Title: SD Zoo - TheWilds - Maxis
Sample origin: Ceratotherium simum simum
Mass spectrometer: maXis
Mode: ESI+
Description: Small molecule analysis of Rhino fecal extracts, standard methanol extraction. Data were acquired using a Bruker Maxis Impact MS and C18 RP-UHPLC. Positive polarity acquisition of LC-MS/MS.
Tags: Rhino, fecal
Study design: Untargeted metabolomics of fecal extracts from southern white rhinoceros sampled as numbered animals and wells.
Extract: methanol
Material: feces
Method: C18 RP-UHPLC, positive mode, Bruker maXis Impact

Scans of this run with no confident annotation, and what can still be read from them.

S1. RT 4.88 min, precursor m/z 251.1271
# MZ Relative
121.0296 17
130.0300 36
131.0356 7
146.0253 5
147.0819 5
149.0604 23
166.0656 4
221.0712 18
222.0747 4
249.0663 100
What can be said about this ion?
Ion formula probably C14H19O4+. This ion alone may not settle the call. Much of the strong signal is not assigned to this ion.

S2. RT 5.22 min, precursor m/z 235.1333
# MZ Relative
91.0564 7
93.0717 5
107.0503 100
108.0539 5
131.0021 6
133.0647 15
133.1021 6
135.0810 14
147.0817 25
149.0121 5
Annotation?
Composition C14H19O3+; not identified further. A better scan would help confirm this.
Peaks:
  147.0817: C10H11O+ (loss of C4H8O2)
  135.0810: C9H11O+
  133.1021: C10H13+
  133.0647: C9H9O+
  107.0503: C7H7O+

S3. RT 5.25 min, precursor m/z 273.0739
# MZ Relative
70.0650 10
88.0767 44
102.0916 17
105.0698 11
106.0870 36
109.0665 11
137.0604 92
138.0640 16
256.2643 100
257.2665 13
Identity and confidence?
Ion formula probably C13H14NaO5+. Much of the strong signal is not assigned to this ion.

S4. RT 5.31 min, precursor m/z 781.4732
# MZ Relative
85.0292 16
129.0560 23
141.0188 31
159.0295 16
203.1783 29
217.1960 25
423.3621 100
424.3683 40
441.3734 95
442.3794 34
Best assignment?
Composition C42H69O13+; not identified further. A better scan would help confirm this.

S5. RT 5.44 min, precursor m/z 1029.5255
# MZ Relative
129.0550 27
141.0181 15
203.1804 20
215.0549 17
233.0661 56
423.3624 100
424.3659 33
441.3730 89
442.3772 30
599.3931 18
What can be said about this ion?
Unknown.

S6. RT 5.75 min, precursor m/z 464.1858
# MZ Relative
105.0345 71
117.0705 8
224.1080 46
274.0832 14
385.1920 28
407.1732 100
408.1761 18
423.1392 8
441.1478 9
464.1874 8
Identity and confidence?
By mass alone: 117.0705 C9H9+.

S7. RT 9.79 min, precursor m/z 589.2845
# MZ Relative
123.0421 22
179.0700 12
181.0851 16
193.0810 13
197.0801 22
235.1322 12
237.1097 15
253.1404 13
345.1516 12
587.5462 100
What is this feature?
Ion formula probably C24H41N6O11+. This spectrum alone may not be enough to confirm it.
Peaks:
  345.1516: C11H25N2O10+
  253.1404: C9H21N2O6+
  237.1097: C8H17N2O6+
  235.1322: C10H15N6O+
  197.0801: C6H9N6O2+
  181.0851: C6H9N6O+
  179.0700: C8H9N3O2+•
